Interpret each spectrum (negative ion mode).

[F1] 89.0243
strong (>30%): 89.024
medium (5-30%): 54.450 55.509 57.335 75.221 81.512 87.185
The ion is C3H5O3-. This scan alone may not settle the call. Observed at 569 s. CE 35.

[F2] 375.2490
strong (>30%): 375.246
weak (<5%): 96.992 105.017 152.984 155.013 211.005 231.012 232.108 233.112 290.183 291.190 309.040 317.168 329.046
Best ion formula, uncertain: C21H32N3O3-. The selected precursor is its M+1 isotope peak. Observed at 570 s. CE 35.

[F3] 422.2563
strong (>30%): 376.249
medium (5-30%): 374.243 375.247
Best ion formula, uncertain: C22H34N3O5-. The selected precursor is its M+2 isotope peak. Observed at 570 s. CE 35.

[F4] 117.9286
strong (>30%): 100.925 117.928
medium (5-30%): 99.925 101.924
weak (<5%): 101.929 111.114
Likely inorganic or metal-containing ion. This scan alone may not settle the call. Estimated probability 0.78. Observed at 571 s. CE 35.

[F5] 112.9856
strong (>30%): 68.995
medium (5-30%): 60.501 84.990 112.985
The ion is C2F3O2-. Estimated probability 0.97. Observed at 572 s. CE 35.
Fragment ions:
  m/z 112.985 precursor
  m/z 84.990 CF3O- (CO lost)
  m/z 68.995 CF3- (CO2 lost)

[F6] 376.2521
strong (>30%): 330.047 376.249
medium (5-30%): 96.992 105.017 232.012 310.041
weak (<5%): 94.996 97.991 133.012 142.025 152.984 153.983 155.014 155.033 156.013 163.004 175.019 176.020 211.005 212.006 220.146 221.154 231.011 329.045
Best ion formula, uncertain: C21H32N3O3-. The selected precursor is its M+2 isotope peak. Observed at 573 s. CE 35.

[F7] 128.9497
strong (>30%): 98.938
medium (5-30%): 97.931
Likely inorganic or metal-containing ion. Estimated probability 0.80. The spectrum may be mixed. Observed at 573 s. CE 35.

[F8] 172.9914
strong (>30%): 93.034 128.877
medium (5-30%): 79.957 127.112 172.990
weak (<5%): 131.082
Likely Phenylsulfate, O=S(=O)(O)Oc1ccccc1 (C6H6O4S, [M-H]-). Class: Organic sulfuric acids and derivatives. Estimated probability 0.85. The spectrum may be mixed. Observed at 573 s. CE 35.
Structure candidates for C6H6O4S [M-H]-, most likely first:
  Phenylsulfate, O=S(=O)(O)Oc1ccccc1 (85%)
  something else (15%)
Fragment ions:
  m/z 172.990 precursor
  m/z 93.034 C6H5O- (SO3 lost)

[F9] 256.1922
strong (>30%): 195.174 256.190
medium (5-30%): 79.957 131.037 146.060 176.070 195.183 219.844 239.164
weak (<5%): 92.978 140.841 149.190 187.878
Ion C14H26NO3-, likely [M-H]- of C14H27NO3; structure open. Observed at 573 s. CE 35.

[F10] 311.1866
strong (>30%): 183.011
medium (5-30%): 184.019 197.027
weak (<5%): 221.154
The ion is C17H27O5-. This ion alone may not settle the call. The spectrum may be mixed. Observed at 574 s. CE 35.

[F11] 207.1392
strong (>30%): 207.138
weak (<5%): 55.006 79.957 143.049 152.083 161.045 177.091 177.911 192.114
Ion C13H19O2-, likely [M-H]- of C13H20O2; structure open. Observed at 574 s. CE 35.

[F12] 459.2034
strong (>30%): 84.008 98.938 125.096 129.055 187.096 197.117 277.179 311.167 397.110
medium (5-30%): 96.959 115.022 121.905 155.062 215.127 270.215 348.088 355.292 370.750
Best ion formula, uncertain: C25H31O8-. This scan alone may not settle the call. Observed at 574 s. CE 35.

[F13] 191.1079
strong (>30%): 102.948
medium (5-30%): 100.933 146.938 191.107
Best ion formula, uncertain: C12H15O2-. Much of the strong signal is not assigned to this ion. The spectrum may be mixed. Observed at 575 s. CE 35.

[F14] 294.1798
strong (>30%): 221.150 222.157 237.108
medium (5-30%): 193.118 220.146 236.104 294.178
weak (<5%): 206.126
The ion is C17H25O4-. The selected precursor is its M+1 isotope peak. Observed at 576 s. CE 35.

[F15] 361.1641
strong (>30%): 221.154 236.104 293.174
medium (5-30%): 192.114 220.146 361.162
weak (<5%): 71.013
Tentatively CC(C)(C)C1=CC(O)(CCC(=O)O)C=C(C(C)(C)C)C1=O (C17H26O4, [M-H+HCOONa]-). This ion alone may not settle the call. Estimated probability 0.64. Observed at 576 s. CE 35.
Fragment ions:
  m/z 361.162 precursor
  m/z 293.174 C17H25O4- (CHNaO2 lost)
  m/z 236.104 C13H16O4-•
  m/z 221.154 C14H21O2-
  m/z 220.146 C14H20O2-•
  m/z 71.013 C3H3O2-

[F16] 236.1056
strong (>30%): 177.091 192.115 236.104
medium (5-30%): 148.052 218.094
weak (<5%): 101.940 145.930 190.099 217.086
Losses from the precursor: H2O to 218.094, CO2 to 192.115. Formula candidates: C9H19NO4P-, score 0.16. Observed at 576 s. CE 35.

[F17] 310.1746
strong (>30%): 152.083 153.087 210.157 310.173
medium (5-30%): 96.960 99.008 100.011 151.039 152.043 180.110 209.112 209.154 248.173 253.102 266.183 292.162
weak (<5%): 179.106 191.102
The ion is C17H25O5-. The selected precursor is its M+1 isotope peak. Observed at 577 s. CE 35.

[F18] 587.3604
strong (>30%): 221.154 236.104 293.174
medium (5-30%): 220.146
Best ion formula, uncertain: C34H51O8-. Estimated probability 0.64. Observed at 578 s. CE 35.
Fragment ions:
  m/z 293.174 C17H25O4-
  m/z 236.104 C13H16O4-•
  m/z 221.154 C14H21O2-
  m/z 220.146 C14H20O2-•

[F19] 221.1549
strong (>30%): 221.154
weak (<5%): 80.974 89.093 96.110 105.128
Best ion formula, uncertain: C14H21O2-. May be an in-source fragment. Observed at 578 s. CE 35.

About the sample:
Source: Homo sapiens
Mass spectrometer: Thermo Fusion Tribrid Orbitrap
This injection: material: colon biopsy; clinical group: ulcerative colitis; treatment: before FMT-AID; chromatography: Reversed phase; ACQUITY UPLC CSH C18 (100 x 1 mm, 1.7 um); factor: Pre-FMT; sample source: Biopsy
Title: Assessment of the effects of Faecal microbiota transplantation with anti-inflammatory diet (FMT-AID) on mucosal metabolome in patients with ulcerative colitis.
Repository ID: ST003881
